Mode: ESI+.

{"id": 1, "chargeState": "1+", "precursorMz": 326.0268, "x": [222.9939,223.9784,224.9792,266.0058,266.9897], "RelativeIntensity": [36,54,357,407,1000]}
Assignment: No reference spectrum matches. Candidate ion formulas, none certain: C14H7F3NO5+ 0.33. Precursor loses C2H4O2 to 266.0058. RT 4865 s.

{"id": 2, "chargeState": "1+", "precursorMz": 279.1589, "x": [109.1023,118.0208,137.0972,149.0235,168.8642,261.1728], "RelativeIntensity": [133,90,115,1000,84,133], "ann": ["","","","C8H5O3+","",""]}
Assignment: C16H23O4+; most likely C16H22O4 as [M+H]+. No structure assigned. Likely class: Benzene and substituted derivatives. A better scan would help confirm this. Confidence 0.86. RT 4866 s.
Structure candidates for C16H22O4 [M+H]+, most likely first: Dibutyl phthalate, CCCCOC(=O)c1ccccc1C(=O)OCCCC (0.16) | Octyl hydrogen phthalate, CCCCCCCCOC(=O)c1ccccc1C(=O)O (0.04) | Diisobutyl phthalate, CC(C)COC(=O)c1ccccc1C(=O)OCC(C)C (0.03) | other (0.77)

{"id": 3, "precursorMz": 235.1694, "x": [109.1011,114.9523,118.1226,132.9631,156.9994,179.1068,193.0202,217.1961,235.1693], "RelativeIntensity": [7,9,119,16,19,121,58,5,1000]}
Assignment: Best ion formula, uncertain: C15H23O2+. This spectrum alone may not be enough to confirm it. RT 4869 s.

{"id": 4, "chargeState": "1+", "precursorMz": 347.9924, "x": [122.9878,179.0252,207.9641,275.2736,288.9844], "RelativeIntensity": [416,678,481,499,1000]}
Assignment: Reads as inorganic or metal-containing ion. Confidence 0.65. RT 4870 s.

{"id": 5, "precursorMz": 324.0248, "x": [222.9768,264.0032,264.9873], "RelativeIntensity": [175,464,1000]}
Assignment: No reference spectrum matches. Candidate ion formulas, none certain: C8H16KNO8P+ 0.10. Precursor loses C2H4O2 to 264.0032. RT 4884 s.

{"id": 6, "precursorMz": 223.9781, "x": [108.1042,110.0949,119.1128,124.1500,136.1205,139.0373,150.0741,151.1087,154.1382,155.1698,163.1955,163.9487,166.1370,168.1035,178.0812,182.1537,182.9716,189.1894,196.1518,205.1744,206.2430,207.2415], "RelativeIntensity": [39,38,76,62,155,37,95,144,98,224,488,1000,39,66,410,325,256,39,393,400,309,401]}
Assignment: Reads as inorganic or metal-containing ion. A better scan would help confirm this. Confidence 0.78. RT 4898 s.

{"id": 7, "chargeState": "1+", "precursorMz": 461.3629, "x": [91.1247,92.0769,92.9527,111.0741,138.0009,149.0236,222.9761,268.1026,403.2107], "RelativeIntensity": [58,59,74,58,111,1000,162,73,74], "ann": ["","","","","","C8H5O3+","","",""]}
Assignment: C29H49O4+; most likely C29H48O4 as [M+H]+. No structure assigned. Likely class: Benzene and substituted derivatives. Confidence 0.83. RT 4905 s.
Structure candidates for C29H48O4 [M+H]+, most likely first: 1-O-decyl 2-O-undecyl benzene-1,2-dicarboxylate, CCCCCCCCCCCOC(=O)c1ccccc1C(=O)OCCCCCCCCCC (0.15) | 2-henicosoxycarbonylbenzoic acid, CCCCCCCCCCCCCCCCCCCCCOC(=O)c1ccccc1C(=O)O (0.05) | 1-O-octyl 2-O-tridecyl benzene-1,2-dicarboxylate, CCCCCCCCCCCCCOC(=O)c1ccccc1C(=O)OCCCCCCCC (0.04) | other (0.76)

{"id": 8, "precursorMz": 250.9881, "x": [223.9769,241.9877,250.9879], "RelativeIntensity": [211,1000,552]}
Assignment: Reads as inorganic or metal-containing ion. Confidence 0.80. RT 4923 s.

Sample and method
Source: Homo sapiens
MS platform: LTQ Orbitrap Velos
Time: 12 h
Material: primary lung fibroblasts
Method: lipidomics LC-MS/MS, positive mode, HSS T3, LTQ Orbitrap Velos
Treatment: icMERS-CoV infection
Project: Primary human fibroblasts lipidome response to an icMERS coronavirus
